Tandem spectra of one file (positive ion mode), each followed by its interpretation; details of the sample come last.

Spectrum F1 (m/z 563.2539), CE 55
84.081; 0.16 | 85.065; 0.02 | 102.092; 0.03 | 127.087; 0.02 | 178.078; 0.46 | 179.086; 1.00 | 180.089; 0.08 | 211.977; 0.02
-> Ion formula probably C35H35N2O5+. Likely class: Fluorenes. Retention 669 s.
Peak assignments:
  84.081 C5H10N+
  178.078 C14H10+•
  179.086 C14H11+

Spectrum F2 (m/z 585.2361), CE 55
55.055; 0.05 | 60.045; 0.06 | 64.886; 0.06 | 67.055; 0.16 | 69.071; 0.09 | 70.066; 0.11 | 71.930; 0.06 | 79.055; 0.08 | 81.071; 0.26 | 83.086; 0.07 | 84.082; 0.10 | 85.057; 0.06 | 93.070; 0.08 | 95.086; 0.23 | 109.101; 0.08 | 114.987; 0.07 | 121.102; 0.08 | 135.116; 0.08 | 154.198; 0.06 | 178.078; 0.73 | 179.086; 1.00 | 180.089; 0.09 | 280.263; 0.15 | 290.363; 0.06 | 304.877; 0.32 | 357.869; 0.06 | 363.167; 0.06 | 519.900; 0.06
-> Ion formula probably C35H34N2NaO5+. Likely class: Fluorenes. This ion alone may not settle the call. Retention 669 s.
Peak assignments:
  55.055 C4H7+
  60.045 C2H6NO+
  67.055 C5H7+
  69.071 C5H9+
  70.066 C4H8N+
  79.055 C6H7+
  81.071 C6H9+
  83.086 C6H11+
  84.082 C5H10N+
  93.070 C7H9+
  95.086 C7H11+
  109.101 C8H13+
  121.102 C9H13+
  135.116 C10H15+
  178.078 C14H10+•
  179.086 C14H11+

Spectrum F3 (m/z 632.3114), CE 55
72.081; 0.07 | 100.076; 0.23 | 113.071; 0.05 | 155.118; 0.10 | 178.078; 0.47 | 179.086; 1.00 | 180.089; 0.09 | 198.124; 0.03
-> Fragments with one fitting formula: 155.118 C8H15N2O+, 113.071 C5H9N2O+, 100.076 C5H10NO+, 72.081 C4H10N+. No formula scored well. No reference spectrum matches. Retention 670 s.

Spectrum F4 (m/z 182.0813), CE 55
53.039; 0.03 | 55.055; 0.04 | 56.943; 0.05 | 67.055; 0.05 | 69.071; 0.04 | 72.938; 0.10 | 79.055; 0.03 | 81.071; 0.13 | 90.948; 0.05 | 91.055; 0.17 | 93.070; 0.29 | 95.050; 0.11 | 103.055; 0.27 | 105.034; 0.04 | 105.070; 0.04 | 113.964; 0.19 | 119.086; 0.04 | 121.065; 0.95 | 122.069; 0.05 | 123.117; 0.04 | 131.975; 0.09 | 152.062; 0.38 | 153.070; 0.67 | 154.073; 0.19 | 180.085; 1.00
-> Composition C9H12NO3+; not identified further. Retention 671 s.

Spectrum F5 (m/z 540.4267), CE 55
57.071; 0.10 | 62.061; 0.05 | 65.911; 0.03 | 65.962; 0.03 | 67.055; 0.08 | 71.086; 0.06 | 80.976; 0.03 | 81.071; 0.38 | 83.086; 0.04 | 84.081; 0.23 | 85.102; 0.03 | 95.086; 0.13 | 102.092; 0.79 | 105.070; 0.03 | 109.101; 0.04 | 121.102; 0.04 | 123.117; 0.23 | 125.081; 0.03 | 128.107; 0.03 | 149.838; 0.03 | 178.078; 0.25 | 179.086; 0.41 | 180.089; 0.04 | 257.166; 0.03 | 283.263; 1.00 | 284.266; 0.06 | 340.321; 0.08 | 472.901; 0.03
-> Ion C31H58NO6+, likely [M+H]+ of C31H57NO6; structure open. Retention 671 s.
Ranked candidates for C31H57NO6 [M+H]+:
  CCCCCCCCCCCCCCCC(=O)OCCN1C(C)(C)CC(OC(=O)CCC(=O)O)CC1(C)C (in silico) (0.18)
  none of these (0.82)
Peak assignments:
  57.071 C4H9+
  62.061 C2H8NO+
  67.055 C5H7+
  71.086 C5H11+
  81.071 C6H9+
  84.081 C5H10N+
  95.086 C7H11+
  102.092 C5H12NO+
  123.117 C9H15+
  178.078 C14H10+•
  179.086 C14H11+
  283.263 C18H35O2+

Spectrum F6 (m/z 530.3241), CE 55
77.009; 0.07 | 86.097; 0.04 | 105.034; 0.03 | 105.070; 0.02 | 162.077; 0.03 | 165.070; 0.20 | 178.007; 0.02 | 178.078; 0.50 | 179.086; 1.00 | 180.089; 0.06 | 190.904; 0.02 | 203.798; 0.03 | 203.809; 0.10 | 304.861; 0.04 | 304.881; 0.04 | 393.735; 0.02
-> Ion formula probably C32H45NNaO4+. This ion alone may not settle the call. Retention 671 s.
Peak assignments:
  86.097 C5H12N+
  165.070 C13H9+
  178.078 C14H10+•
  179.086 C14H11+

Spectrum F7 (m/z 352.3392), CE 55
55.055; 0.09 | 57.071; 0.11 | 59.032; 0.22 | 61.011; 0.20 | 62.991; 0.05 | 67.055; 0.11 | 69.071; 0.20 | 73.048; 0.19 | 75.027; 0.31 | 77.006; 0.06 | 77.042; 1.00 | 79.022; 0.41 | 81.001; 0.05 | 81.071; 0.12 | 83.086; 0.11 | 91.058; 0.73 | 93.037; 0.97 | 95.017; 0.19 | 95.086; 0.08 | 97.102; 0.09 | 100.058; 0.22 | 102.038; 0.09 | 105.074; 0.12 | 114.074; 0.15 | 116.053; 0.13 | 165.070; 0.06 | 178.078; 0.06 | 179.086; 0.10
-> Fragments with one fitting formula: 97.102 C7H13+, 95.086 C7H11+, 83.086 C6H11+, 81.071 C6H9+, 69.071 C5H9+. No formula scored well. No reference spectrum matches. Retention 672 s.

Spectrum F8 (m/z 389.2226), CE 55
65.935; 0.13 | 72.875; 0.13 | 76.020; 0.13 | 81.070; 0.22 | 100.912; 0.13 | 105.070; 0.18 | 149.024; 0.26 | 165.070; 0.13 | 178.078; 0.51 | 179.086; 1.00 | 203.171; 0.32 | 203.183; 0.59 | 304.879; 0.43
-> Ion formula probably C25H29N2O2+. Some main peaks are unassigned, so the spectrum may be mixed. Retention 672 s.

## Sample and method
Species: Bacteroides thetaiotaomicron
Acquired on: Thermo Q-Exactive HF
Preparation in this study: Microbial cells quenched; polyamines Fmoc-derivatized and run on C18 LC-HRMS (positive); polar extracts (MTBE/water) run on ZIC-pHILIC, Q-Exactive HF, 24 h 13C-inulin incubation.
Sample metadata: material: microbial cells; treatment: 13C-labelled inulin tracer; strain: ATCC 29148; time: 24 h; method: Fmoc-derivatization-LC-HRMS
Data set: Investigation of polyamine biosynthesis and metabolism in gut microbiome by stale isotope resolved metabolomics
